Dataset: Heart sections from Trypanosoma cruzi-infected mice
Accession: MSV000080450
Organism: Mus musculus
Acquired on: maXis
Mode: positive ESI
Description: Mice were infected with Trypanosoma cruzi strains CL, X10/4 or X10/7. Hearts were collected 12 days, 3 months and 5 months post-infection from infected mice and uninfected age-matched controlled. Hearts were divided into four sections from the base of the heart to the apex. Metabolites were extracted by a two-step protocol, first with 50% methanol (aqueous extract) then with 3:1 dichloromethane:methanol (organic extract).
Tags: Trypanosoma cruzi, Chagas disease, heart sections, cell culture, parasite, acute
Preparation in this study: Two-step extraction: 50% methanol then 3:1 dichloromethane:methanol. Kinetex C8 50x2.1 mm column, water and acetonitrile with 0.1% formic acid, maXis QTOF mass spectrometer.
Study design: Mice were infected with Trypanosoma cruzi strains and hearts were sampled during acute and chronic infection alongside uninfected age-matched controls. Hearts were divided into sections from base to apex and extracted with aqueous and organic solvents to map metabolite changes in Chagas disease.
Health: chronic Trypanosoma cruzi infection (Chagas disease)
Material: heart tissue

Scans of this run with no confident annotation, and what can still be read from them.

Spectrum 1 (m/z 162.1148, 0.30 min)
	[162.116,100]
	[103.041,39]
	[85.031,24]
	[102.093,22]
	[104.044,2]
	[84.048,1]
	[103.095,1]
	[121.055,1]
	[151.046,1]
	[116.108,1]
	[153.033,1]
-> Losses from the precursor: C3H9N to 103.041, C2H4O2 to 102.093. Formula: undetermined. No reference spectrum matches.

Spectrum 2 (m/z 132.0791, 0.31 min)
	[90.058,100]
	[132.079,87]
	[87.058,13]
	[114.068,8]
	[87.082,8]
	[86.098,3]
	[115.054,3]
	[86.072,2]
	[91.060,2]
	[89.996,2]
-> Losses from the precursor: CH3NO to 87.058. Small ions: 87.082 C5H11O+. Formula: undetermined. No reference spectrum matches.

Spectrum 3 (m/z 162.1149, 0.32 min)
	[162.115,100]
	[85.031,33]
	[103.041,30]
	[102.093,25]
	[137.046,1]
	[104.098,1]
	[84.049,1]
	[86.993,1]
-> Losses from the precursor: C3H9N to 103.041, C2H4O2 to 102.093. Formula: undetermined. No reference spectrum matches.

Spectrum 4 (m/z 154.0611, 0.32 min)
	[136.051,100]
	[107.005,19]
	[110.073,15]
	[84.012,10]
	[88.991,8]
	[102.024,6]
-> Likely formula C6H7N3O2 ([M+H]+, ion C6H8N3O2+). This scan alone may not settle the call.
Fragment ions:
- 136.051 C6H6N3O+

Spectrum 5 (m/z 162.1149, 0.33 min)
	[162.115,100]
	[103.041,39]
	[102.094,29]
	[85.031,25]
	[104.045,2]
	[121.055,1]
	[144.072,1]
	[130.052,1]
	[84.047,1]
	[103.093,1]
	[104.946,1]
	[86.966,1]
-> Losses from the precursor: C3H9N to 103.041, C2H4O2 to 102.094. Formula: undetermined. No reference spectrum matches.

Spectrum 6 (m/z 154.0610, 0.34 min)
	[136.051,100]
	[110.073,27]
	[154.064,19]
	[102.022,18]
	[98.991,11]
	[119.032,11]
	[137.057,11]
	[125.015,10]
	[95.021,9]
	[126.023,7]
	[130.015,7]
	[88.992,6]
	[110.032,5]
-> Likely formula C6H7N3O2 ([M+H]+, ion C6H8N3O2+). This scan alone may not settle the call.
Structure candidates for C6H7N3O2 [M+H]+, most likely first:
- pyrazin-2-ylmethylcarbamic acid, O=C(O)NCc1cnccn1, p=0.16
- 2-(1H-imidazol-5-yl)ethenylcarbamic acid, O=C(O)NC=Cc1cnc[nH]1, p=0.03
- something else, p=0.81
Fragment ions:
- 136.051 C6H6N3O+

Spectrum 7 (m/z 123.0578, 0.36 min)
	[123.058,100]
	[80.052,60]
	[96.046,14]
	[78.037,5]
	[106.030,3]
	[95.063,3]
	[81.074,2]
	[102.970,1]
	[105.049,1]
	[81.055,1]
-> Losses from the precursor: HCN to 96.046, HNCO to 80.052. Formula: undetermined. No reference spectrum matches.

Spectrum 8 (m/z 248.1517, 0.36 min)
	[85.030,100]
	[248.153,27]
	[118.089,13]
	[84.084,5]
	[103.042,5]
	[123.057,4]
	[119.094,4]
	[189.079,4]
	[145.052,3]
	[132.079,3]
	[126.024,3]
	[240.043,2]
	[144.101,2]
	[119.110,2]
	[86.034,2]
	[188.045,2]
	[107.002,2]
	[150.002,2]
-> Tentative composition C11H22NO5+. This scan alone may not settle the call. Much of the strong signal is not assigned to this ion.

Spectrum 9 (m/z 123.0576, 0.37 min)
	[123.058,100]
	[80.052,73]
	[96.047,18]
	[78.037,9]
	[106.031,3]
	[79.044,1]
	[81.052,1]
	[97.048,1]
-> Losses from the precursor: HCN to 96.047, HNCO to 80.052, CH3NO to 78.037. Formula: undetermined. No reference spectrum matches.

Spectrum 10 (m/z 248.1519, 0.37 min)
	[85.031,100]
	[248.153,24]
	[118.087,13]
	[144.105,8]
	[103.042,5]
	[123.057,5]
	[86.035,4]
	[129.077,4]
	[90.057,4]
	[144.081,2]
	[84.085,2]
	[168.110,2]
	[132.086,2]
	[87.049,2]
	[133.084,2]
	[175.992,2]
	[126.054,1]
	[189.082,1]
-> Tentative composition C11H22NO5+. This scan alone may not settle the call. Much of the strong signal is not assigned to this ion.

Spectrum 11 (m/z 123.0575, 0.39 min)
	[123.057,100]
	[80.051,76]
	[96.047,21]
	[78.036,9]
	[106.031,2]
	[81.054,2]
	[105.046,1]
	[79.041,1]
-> Tentative composition C4H12O2P+. May be an in-source fragment.

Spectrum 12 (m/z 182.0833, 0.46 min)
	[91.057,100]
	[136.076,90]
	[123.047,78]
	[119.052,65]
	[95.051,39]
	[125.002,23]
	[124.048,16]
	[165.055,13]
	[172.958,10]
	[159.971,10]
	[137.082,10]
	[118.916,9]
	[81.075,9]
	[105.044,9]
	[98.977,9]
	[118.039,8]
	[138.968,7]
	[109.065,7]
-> Composition C9H12NO3+; not identified further. This scan alone may not settle the call. Much of the strong signal is not assigned to this ion.

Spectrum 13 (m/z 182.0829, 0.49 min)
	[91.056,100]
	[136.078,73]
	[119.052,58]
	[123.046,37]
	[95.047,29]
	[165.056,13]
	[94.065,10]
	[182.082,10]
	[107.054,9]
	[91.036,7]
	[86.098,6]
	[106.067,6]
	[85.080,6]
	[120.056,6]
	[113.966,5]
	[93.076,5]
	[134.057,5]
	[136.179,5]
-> Composition C9H12NO3+; not identified further. This scan alone may not settle the call. Much of the strong signal is not assigned to this ion.

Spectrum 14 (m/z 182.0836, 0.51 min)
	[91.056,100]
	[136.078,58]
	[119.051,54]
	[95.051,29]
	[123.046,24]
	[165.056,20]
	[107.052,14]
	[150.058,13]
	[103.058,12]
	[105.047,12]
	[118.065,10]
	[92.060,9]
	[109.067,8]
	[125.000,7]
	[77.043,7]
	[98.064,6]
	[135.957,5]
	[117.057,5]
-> Losses from the precursor: NH3 to 165.056, CH4O to 150.058, CH2O2 to 136.078, C2H5NO2 to 107.052. Tentative formulas, best first: C6H16NO3S+ (score 0.29, explains 57%). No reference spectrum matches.

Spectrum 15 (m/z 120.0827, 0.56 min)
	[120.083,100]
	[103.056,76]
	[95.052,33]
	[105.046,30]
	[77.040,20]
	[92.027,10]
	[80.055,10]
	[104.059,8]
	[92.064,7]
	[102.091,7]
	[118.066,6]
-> Losses from the precursor: NH3 to 103.056. Small ions: 118.066 C8H8N+. Formula: undetermined. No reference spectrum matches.

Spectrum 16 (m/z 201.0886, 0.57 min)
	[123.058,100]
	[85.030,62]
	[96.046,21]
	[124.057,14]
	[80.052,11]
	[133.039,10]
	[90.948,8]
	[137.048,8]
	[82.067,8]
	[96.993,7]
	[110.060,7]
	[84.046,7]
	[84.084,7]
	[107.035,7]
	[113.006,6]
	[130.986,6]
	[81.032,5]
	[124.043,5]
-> Tentative composition C8H13N2O4+. This scan alone may not settle the call. Much of the strong signal is not assigned to this ion.

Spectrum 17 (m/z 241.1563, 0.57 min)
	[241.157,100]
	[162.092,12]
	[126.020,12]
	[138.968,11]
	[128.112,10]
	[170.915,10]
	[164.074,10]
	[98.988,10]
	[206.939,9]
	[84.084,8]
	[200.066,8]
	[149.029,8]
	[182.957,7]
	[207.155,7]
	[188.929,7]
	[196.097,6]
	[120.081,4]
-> Tentative composition C12H21N2O3+. This scan alone may not settle the call.

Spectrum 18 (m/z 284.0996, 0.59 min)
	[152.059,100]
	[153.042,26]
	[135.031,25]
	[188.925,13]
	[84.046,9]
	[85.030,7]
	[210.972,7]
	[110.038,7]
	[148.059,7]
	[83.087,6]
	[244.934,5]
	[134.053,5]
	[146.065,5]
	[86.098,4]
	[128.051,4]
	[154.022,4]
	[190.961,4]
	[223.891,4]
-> Likely formula C10H13N5O5 ([M+H]+, ion C10H14N5O5+). This scan alone may not settle the call.
Structure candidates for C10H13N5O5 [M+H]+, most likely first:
- Guanosine, Nc1nc2c(ncn2C2OC(CO)C(O)C2O)c(=O)[nH]1, p=0.23
- 7-beta-Ribofuranosylguanine, Nc1nc2ncn(C3OC(CO)C(O)C3O)c2c(=O)[nH]1, p=0.03
- Crotonoside, Nc1nc(O)nc2c1ncn2C1OC(CO)C(O)C1O, p=0.03
- something else, p=0.71
Fragment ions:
- 85.030 C4H5O2+
- 135.031 C5H3N4O+
- 153.042 C5H5N4O2+

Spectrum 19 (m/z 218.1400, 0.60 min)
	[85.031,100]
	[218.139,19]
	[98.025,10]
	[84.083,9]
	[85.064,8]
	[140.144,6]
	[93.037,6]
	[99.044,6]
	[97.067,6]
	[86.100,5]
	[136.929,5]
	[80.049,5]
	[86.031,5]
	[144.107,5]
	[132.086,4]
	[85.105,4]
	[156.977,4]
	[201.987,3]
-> Composition C10H20NO4+; not identified further. Much of the strong signal is not assigned to this ion.

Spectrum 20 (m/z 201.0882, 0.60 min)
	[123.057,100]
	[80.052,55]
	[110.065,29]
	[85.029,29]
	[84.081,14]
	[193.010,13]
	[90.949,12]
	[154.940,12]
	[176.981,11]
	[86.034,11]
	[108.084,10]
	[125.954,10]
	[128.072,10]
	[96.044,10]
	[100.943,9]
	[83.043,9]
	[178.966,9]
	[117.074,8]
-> Tentative composition C8H13N2O4+. This scan alone may not settle the call.

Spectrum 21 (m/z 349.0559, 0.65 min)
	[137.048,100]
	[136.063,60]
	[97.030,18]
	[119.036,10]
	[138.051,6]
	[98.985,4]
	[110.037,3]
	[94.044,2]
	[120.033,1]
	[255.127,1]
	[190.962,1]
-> Tentatively Inosine-5'-monophosphate, O=c1nc[nH]c2c1ncn2C1OC(COP(=O)(O)O)C(O)C1O (C10H13N4O8P, [M+H]+). Likely class: Purine nucleotides.
Structure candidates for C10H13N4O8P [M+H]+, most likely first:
- Inosine-5'-monophosphate, O=c1nc[nH]c2c1ncn2C1OC(COP(=O)(O)O)C(O)C1O, p=0.67
- something else, p=0.33
Fragment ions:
- 97.030 C5H5O2+

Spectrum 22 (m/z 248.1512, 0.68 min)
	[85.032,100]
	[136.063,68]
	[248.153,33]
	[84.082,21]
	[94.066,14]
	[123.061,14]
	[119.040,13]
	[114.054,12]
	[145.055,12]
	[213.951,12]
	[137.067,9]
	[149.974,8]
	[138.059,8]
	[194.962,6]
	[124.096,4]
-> Tentative composition C11H22NO5+. This scan alone may not settle the call. Much of the strong signal is not assigned to this ion.

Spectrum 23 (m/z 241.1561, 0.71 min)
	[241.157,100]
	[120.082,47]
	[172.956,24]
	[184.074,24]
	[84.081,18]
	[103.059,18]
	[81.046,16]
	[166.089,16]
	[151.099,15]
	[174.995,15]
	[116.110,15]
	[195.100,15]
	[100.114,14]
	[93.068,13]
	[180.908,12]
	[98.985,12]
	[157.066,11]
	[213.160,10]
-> Losses from the precursor: CO to 213.160. Small ions: 120.082 C8H10N+, 84.081 C5H10N+, 81.046 C4H5N2+. Commonly read as 120.082 (phenylalanine immonium), 84.081 (lysine or pipecolate immonium), though other structures fit. Formula: undetermined. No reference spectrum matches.

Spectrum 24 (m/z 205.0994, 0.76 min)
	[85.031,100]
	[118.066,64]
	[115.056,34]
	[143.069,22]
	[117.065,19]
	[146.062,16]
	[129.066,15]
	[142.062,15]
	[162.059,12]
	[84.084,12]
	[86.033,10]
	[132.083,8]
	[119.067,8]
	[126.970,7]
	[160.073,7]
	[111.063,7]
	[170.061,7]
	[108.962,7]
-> Composition C11H13N2O2+; not identified further. This scan alone may not settle the call.

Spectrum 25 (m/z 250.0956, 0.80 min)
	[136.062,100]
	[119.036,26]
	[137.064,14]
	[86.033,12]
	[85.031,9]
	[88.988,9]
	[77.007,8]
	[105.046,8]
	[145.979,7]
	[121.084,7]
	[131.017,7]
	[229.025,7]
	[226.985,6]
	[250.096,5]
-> Likely formula C10H11N5O3 ([M+H]+, ion C10H12N5O3+). This scan alone may not settle the call.
Fragment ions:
- 105.046 C6H5N2+
- 119.036 C5H3N4+
- 136.062 C5H6N5+
- 250.096 C10H12N5O3+ (precursor)
